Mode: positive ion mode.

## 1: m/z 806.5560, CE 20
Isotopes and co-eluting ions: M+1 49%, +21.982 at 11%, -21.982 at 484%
strong (>30%): 146.9806 184.0702 806.5575 [precursor]
medium (5-30%): 81.0690 [C6H9+] 125.0005 [C2H6O4P+] 206.0548 [C7H13NO4P+] 209.0488 280.1309 282.2842 292.2978 [C20H38N+] 311.2715 [C23H35+] 416.2146 502.3209 [C26H49NO6P+] 528.3392 [C28H51NO6P+] 529.3157 601.5081 611.5853 623.4883 624.5346 624.5577 625.5064 626.5676 704.5532 745.4885 748.4832 [C42H71NO8P+ (loss of C4H10)] 749.4949 766.6999 781.6029
ID: The ion is C46H81NO8P+. Class: Glycerophospholipids. This scan alone may not settle the call. (p = 0.91). Eluted at 13.4 min.

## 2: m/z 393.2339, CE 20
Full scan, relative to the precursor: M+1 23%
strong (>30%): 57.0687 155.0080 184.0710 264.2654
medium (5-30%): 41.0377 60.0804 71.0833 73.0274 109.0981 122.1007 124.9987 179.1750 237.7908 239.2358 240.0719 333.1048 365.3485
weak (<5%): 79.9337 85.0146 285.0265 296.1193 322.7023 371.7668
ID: Low-mass fragments fit 73.0274 C3H5O2+, 71.0833 C5H11+, 60.0804 C3H10N+, 57.0687 C4H9+, 41.0377 C3H5+. Formula: undetermined. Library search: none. Eluted at 13.4 min.

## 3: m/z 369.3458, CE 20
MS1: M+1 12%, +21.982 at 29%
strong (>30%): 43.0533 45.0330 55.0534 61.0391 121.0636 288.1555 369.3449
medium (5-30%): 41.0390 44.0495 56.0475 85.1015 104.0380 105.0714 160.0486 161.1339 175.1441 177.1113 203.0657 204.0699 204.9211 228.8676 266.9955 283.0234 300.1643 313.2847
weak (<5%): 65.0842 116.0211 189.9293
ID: Losses from the precursor: C4H8 to 313.2847. Low-mass fragments fit 85.1015 C6H13+, 56.0475 C3H6N+, 55.0534 C4H7+, 45.0330 C2H5O+, 44.0495 C2H6N+, 43.0533 C3H7+, 41.0390 C3H5+. Formula: undetermined. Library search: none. Eluted at 13.4 min.

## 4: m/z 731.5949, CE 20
strong (>30%): 184.0708 [C5H15NO4P+]
medium (5-30%): 44.0492 [C2H6N+] 124.9955 126.0515 265.2661 282.2743 619.8859 682.4832 682.9069 688.1991 729.5713
weak (<5%): 290.0851 710.0959
ID: The ion is C41H84N2O6P+. This scan alone may not settle the call. (p = 0.95) The spectrum may be mixed. Eluted at 13.4 min.

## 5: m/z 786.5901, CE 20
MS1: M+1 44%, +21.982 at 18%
strong (>30%): 184.0704 [C5H15NO4P+]
medium (5-30%): 185.0733 784.5765 786.5880 [precursor]
weak (<5%): 124.9975 [C2H6O4P+]
ID: The ion is C44H85NO8P+. This scan alone may not settle the call. (p = 0.92). Eluted at 13.4 min.

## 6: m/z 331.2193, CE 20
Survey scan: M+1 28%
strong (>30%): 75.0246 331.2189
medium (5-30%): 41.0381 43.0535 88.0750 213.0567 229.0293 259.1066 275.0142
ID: Low-mass fragments fit 88.0750 C4H10NO+, 43.0535 C3H7+, 41.0381 C3H5+. Formula: undetermined. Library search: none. Eluted at 13.4 min.

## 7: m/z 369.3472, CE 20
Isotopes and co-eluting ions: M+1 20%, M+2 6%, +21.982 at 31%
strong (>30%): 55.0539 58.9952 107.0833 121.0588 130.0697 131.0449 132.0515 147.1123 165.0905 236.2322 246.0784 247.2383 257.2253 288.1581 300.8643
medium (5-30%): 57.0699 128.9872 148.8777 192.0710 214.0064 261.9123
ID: Low-mass fragments fit 57.0699 C4H9+, 55.0539 C4H7+. Formula: undetermined. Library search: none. Eluted at 13.4 min.

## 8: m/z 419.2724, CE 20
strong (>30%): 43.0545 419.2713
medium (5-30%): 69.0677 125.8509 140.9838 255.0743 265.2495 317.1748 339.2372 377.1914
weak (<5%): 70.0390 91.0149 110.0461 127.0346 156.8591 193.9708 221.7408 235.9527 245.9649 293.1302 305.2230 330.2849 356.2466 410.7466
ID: Low-mass fragments fit 69.0677 C5H9+, 43.0545 C3H7+. Formula: undetermined. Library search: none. The spectrum may be mixed. Eluted at 13.4 min.

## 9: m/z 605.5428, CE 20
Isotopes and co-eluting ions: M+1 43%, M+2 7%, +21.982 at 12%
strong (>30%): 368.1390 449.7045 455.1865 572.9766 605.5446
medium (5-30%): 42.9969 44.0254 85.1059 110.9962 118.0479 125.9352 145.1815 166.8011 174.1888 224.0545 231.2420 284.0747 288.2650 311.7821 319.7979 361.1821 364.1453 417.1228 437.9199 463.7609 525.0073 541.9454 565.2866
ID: The ion is C39H73O4+. This scan alone may not settle the call. Much of the strong signal is not assigned to this ion. Eluted at 13.4 min.

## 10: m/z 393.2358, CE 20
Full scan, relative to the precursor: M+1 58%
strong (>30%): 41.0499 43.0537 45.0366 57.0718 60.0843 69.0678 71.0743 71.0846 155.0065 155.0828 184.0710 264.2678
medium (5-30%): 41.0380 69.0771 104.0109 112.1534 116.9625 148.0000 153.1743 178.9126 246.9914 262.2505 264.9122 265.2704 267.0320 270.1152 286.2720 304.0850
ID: Low-mass fragments fit 71.0846 C5H11+, 69.0678 C5H9+, 43.0537 C3H7+, 41.0380 C3H5+. Formula: undetermined. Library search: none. Eluted at 13.4 min.

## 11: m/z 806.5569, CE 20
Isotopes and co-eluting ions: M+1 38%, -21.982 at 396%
strong (>30%): 104.1054 [C5H14NO+] 161.1302 [C12H17+] 175.0303 184.0724 [C5H15NO4P+] 184.0777 286.1382 [C10H25NO6P+] 320.2620 371.1558 597.4812 601.5213 [C39H69O4+] 602.5093 603.5239 622.5104 623.4971 625.5135 626.5717 665.4965 747.5886 748.5488 749.5042 [C43H74O8P+ (loss of C3H7N)] 773.4966 806.5566
medium (5-30%): 619.5609 626.6312 630.6071 692.7858 746.4690 760.5674
ID: A weak lead: PC 38:6, C46H80NO8P, [M+H]+. This scan alone may not settle the call. (p = 0.66). Eluted at 13.4 min.

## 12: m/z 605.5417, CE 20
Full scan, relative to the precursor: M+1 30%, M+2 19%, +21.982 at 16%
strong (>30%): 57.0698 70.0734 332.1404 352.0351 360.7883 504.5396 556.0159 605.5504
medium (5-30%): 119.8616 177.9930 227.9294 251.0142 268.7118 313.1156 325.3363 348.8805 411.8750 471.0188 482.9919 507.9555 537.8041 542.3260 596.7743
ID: The ion is C39H73O4+. This scan alone may not settle the call. Much of the strong signal is not assigned to this ion. Eluted at 13.4 min.

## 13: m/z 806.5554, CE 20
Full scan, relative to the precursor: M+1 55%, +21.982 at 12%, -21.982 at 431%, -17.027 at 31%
strong (>30%): 184.0713 [C5H15NO4P+] 806.5555
medium (5-30%): 87.0977 124.9991 [C2H6O4P+] 146.9762 146.9910 150.9740 158.9093 161.1156 [C8H17O3+] 219.0905 227.9527 269.9858 329.0436 415.2156 489.2296 491.2483 502.3283 [C26H49NO6P+] 588.8686 601.5054 603.5307 [C39H71O4+] 604.5324 605.5367 625.4898 626.5156 626.5741 680.2267 751.5601 [C44H80O7P+ (loss of C2HNO)] 786.5753
ID: A weak lead: PC 38:6, C46H80NO8P, [M+H]+. This scan alone may not settle the call. (p = 0.65). Eluted at 13.4 min.

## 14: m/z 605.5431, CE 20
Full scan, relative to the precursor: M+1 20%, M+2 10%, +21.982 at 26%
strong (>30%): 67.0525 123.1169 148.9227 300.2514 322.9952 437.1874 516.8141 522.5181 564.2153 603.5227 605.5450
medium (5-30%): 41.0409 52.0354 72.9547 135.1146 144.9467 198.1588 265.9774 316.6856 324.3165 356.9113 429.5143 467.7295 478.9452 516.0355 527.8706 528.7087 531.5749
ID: The ion is C39H73O4+. This scan alone may not settle the call. Much of the strong signal is not assigned to this ion. Eluted at 13.4 min.

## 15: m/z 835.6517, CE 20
strong (>30%): 60.0794 [C3H10N+] 146.9790 292.0992 652.5947 835.6548 [precursor]
medium (5-30%): 143.0832 184.0686 240.2352 242.0374 313.2661 339.2866 437.1870 494.0446 577.5141 586.4907 595.0163 605.5383 631.6064 651.5290 652.5206 653.6038 654.5931 705.3702 725.5695 777.5889 [C43H83N2NaO6P+ (loss of C4H10)] 778.5931 787.4707 833.6419
ID: A weak lead: SM 42:2;O2, C47H93N2O6P, [M+Na]+. Another ion of the same compound would help confirm this. (p = 0.52) The spectrum may be mixed. Eluted at 13.4 min.

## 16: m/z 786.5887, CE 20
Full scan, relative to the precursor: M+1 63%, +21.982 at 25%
strong (>30%): 184.0711 [C5H15NO4P+]
medium (5-30%): 185.0754 784.5745 786.5876 [precursor]
ID: Ion formula probably C44H85NO8P+. This scan alone may not settle the call. (p = 0.84). Eluted at 13.4 min.

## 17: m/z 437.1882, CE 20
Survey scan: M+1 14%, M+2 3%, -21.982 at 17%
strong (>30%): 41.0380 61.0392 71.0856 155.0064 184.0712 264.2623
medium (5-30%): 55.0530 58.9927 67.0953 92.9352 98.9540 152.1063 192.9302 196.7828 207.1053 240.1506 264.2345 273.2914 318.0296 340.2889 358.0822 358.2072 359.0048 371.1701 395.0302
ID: Low-mass fragments fit 71.0856 C5H11+, 55.0530 C4H7+, 41.0380 C3H5+. Formula: undetermined. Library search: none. Eluted at 13.4 min.

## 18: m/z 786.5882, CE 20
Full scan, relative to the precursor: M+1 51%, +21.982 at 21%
strong (>30%): 184.0707 [C5H15NO4P+]
medium (5-30%): 124.9976 [C2H6O4P+] 185.0732 784.5757 786.5876 [precursor]
ID: Ion formula probably C44H85NO8P+. This scan alone may not settle the call. (p = 0.81). Eluted at 13.4 min.

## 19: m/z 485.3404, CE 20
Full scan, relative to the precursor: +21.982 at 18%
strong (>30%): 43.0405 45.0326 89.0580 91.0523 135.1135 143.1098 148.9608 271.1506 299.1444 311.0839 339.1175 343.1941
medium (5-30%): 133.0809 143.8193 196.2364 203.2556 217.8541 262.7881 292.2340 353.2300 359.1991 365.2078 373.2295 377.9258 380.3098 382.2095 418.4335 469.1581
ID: Low-mass fragments fit 89.0580 C4H9O2+, 45.0326 C2H5O+. Possible markers: 89.0580 (polyethylene glycol unit). Formula: undetermined. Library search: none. Eluted at 13.4 min.

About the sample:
Source: Homo sapiens
Acquired on: Bruker TIMS tof MS
Study design: Evaluates filter aided sample preparation (FASP) as a way to isolate both protein and metabolite fractions from one urine sample. Metabolite profiles of FASP filtrate and FASP residue (concentrate) are compared with untreated raw urine by LC-MS.
Sample: extract: FASP filtrate; material: urine; factor: Metabolite peak Area; chromatography: Reversed phase; Bruker Intensity Solo 1.8 C18-2 (2.1 × 100 mm 1.8 μm 90 Å)
Study: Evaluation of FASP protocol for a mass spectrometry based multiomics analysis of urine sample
